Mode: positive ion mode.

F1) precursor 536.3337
104.1074 18 C5H14NO+
126.0216 35
135.1152 8
145.0995 11
159.1167 9 C12H15+
173.1336 8
175.1455 9
184.0731 100 C5H15NO4P+
189.1653 8
201.1626 18 C15H21+
213.1677 11
215.1766 11
253.1934 9
255.2123 11
283.2375 12
379.2979 8
504.3094 18 C25H47NO7P+
522.3253 11
Annotation: Ion C26H51NO8P+, likely [M+H]+ of C26H50NO8P; structure open. Class: Glycerophospholipids. This scan alone may not settle the call. Estimated probability 0.88. tR 4.9 min.

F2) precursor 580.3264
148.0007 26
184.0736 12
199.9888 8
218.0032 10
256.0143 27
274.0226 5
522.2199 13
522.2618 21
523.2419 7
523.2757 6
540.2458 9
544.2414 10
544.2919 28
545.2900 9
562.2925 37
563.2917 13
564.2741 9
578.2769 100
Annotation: Best ion formula, uncertain: C29H51NNaO7S+. This scan alone may not settle the call. tR 5.4 min.

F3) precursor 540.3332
126.0219 9 C2H8NO3S+
147.1151 9
159.1114 9
161.1328 11 C12H17+
175.1454 7
184.0740 12 C12H10NO+
187.1468 8 C14H19+
189.1659 8 C11H25S+
201.1650 25
215.1819 10 C13H27S+
253.1930 9 C19H25+
255.2102 10 C19H27+
379.2986 18 C27H39O+
441.3340 100 C29H45O3+
442.3344 27
459.3421 16 C29H47O4+
504.3141 14 C29H46NO4S+
506.3175 9
Annotation: Best ion formula, uncertain: C29H50NO6S+. Class: Steroids and steroid derivatives. This scan alone may not settle the call. Estimated probability 0.87. tR 5.4 min.
Possible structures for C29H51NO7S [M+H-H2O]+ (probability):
CC(CCCC(C)C1CCC2C3C(O)CC4CC(O)CCC4(C)C3CC(O)C12C)C(=O)NCCS(=O)(=O)O: 24%
none of these: 76%

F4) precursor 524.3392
126.0199 35
135.1169 27 C10H15+
149.1342 19
159.1159 23 C12H15+
161.1318 32 C12H17+
175.1495 29
184.0728 27 C9H12O4+•
187.1483 19 C14H19+
189.1637 28 C14H21+
201.1620 100 C15H21+
203.1773 19 C15H23+
215.1792 62 C16H23+
243.2128 24 C15H31S+
250.1113 31 C10H20NO4S+
255.2138 23 C16H31S+
381.3123 46 C27H41O+
506.3243 49
507.3322 19
Annotation: Tentatively 3alpha,7alpha-dihydroxy-5beta-cholestan-26-oyl taurine, CC(CCCC(C)C1CCC2C3C(O)CC4CC(O)CCC4(C)C3CCC12C)C(=O)NCCS(=O)(=O)O or a related isomer (C29H51NO6S, [M+H-H2O]+). Class: Steroids and steroid derivatives. Estimated probability 0.51. tR 5.4 min.
Possible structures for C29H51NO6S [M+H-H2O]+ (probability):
3alpha,7alpha-dihydroxy-5beta-cholestan-26-oyl taurine, CC(CCCC(C)C1CCC2C3C(O)CC4CC(O)CCC4(C)C3CCC12C)C(=O)NCCS(=O)(=O)O: 41%
none of these: 59%

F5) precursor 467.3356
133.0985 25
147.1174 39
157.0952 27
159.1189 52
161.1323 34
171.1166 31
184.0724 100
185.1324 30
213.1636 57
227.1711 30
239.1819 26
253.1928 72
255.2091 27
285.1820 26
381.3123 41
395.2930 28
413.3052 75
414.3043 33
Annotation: Neutral losses: 3 H2O to 413.3052. Fragments with one fitting formula: 171.1166 C13H15+, 161.1323 C12H17+. tR 5.1 min.

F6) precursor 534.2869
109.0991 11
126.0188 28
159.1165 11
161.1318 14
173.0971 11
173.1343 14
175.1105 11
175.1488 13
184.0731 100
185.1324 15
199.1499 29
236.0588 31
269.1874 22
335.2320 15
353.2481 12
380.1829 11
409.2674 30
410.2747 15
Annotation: Fragments with one fitting formula: 161.1318 C12H17+, 159.1165 C12H15+, 126.0188 C5H4NO3+. tR 5.2 min.

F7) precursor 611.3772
109.1015 24 C8H13+
145.1005 14 C11H13+
159.1166 13 C12H15+
201.1657 17
213.1635 19 C16H21+
251.1784 22 C19H23+
253.1936 25 C19H25+
255.2089 32 C19H27+
269.1923 14
281.2249 18 C21H29+
321.2589 14
363.3053 100
364.3096 28
365.3138 13
381.3128 84 C27H41O+
382.3169 30
383.3232 19
576.2463 12
Annotation: Best ion formula, uncertain: C33H55O10+. Class: Steroids and steroid derivatives. Estimated probability 0.77. tR 5.2 min.

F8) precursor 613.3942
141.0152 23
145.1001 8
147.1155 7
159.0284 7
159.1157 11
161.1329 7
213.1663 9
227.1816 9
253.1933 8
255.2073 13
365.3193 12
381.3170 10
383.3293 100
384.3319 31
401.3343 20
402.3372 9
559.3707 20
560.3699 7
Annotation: The ion is C33H57O10+. This scan alone may not settle the call. tR 5.3 min.

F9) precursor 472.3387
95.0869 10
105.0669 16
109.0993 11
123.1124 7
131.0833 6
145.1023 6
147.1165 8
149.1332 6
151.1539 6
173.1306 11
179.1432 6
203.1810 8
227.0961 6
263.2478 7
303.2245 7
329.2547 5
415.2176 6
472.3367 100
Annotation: Fragments with one fitting formula: 147.1165 C11H15+. tR 5.3 min.

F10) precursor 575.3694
126.0214 79 C2H8NO3S+
201.1640 49 C15H21+
215.1787 34 C16H23+
236.0595 39 C11H12N2O2S+•
253.1923 22
255.2059 20 C14H27N2O2+
256.0137 20
264.0897 18 C10H18NO5S+
283.2424 18
323.2684 27 C19H35N2O2+
379.2935 26 C22H39N2O3+
397.3109 18
504.3148 85 C29H46NO4S+
505.3184 22
522.3254 95 C29H48NO5S+
523.3248 29
560.2651 100
561.2744 31
Annotation: Ion C29H55N2O7S+, likely [M+NH4]+ of C29H51NO7S; structure open. Class: Steroids and steroid derivatives. Estimated probability 0.97. tR 4.9 min.
Possible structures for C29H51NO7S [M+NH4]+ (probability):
CC(CCC(O)C(C)C(=O)NCCS(=O)(=O)O)C1CCC2C3C(O)CC4CC(O)CCC4(C)C3CCC12C (in silico): 17%
none of these: 83%

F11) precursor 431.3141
133.1019 23
135.1179 26
145.1012 43 C11H13+
157.0887 33
159.1162 36 C12H15+
199.1456 41
211.1480 27 C16H19+
213.1619 54 C16H21+
227.1787 33 C17H23+
239.1770 24 C18H23+
241.1944 30 C18H25+
253.1911 87
254.1998 35
281.2217 26
285.1834 24 C19H25O2+
395.2922 42 C27H39O2+
413.3028 100 C27H41O3+
414.3025 36
Annotation: [M+H-2H2O]+ of C27H46O6; probably CC(CCCC(CO)C(=O)O)C1CCC2C3C(O)CC4CC(O)CCC4(C)C3CC(O)C12C or a near isomer. Class: Steroids and steroid derivatives. Estimated probability 0.78. tR 5.1 min.

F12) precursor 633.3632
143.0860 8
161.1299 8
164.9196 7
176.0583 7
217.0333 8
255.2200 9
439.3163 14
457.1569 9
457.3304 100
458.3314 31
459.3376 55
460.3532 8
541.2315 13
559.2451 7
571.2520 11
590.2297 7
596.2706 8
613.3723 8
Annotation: Neutral losses: C6H8O6 to 457.3304. Fragments with one fitting formula: 143.0860 C11H11+. tR 5.2 min.

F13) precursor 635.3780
107.0852 3
199.0221 5 C8H7O6+
457.3257 8 C27H46NaO4+
459.2053 3
459.2654 7
459.3424 100 C27H48NaO4+
460.2619 4
460.3406 25
477.3484 5
635.3783 39 precursor
Annotation: Ion C33H56NaO10+, likely [M+Na]+ of C33H56O10; structure open. Class: Steroids and steroid derivatives. Estimated probability 0.90. tR 5.3 min.
Possible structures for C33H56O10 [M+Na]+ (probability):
cholestane-3,7,12,25-tetrol-3-glucuronide, CC(CCCC(C)(C)O)C1CCC2C3C(O)CC4CC(OC5OC(C(=O)O)C(O)C(O)C5O)CCC4(C)C3CC(O)C12C: 17%
CC(C)CC(CC(C)C1CCC2C3C(O)CC4CC(O)CCC4(C)C3CC(O)C12C)OC1OC(C(=O)O)C(O)C(O)C1O: 3%
none of these: 80%

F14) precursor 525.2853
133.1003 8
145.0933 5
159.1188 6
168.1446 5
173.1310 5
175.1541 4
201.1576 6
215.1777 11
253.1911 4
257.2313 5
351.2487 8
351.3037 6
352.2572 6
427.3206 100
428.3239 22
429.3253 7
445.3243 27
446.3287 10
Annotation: Best ion formula, uncertain: C26H46NaO7S+. This scan alone may not settle the call. tR 5.2 min.

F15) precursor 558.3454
126.0194 100
145.0998 24 C11H13+
147.1177 29
148.0025 32
159.1180 30
161.1339 26
201.1622 55 C15H21+
213.1640 24 C16H21+
215.1750 29
227.1808 24 C14H27S+
241.1943 20 C18H25+
248.0958 25
255.2090 38 C19H27+
323.2723 20
379.3004 27
504.3107 47 C29H46NO4S+
522.3188 51
523.3276 22 C29H49NO5S+•
Annotation: Ion C29H52NO7S+, likely [M+H]+ of C29H51NO7S; structure open. Class: Steroids and steroid derivatives. Estimated probability 0.97. tR 5.3 min.
Possible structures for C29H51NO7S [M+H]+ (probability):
CC(CCC(O)C(C)C(=O)NCCS(=O)(=O)O)C1CCC2C3C(O)CC4CC(O)CCC4(C)C3CCC12C (in silico): 17%
none of these: 83%

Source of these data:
Source given for the study: animalia
Mass spectrometer: maXis
Preparation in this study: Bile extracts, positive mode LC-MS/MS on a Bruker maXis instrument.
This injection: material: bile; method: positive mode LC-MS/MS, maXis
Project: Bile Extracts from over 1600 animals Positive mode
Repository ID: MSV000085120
